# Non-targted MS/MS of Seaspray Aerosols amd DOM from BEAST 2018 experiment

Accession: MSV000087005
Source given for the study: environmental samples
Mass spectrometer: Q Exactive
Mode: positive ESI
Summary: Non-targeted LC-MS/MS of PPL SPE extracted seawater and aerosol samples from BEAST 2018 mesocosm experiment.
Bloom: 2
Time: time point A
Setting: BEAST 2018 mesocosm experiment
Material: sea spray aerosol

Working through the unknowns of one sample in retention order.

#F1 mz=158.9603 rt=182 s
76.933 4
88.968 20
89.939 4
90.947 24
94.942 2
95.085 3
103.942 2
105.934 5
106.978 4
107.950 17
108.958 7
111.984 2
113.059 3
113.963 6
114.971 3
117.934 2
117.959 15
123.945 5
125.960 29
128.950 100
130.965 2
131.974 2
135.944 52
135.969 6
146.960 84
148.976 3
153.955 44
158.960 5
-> Reads as inorganic or metal-containing ion. Estimated probability 0.80.

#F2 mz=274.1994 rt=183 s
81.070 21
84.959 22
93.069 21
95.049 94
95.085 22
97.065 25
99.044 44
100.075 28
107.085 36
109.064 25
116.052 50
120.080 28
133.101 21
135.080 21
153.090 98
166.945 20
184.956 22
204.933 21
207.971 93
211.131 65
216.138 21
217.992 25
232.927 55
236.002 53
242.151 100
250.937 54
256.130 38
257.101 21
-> Tentative composition C14H28NO4+.

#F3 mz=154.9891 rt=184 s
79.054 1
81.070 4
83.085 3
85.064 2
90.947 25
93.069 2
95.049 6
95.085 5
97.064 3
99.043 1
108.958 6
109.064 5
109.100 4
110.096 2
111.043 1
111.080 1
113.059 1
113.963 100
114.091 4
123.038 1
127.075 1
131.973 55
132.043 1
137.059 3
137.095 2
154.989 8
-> Probably not a sample metabolite as such: iron adduct ion, FeC4H7N2O+. Estimated probability 0.92.
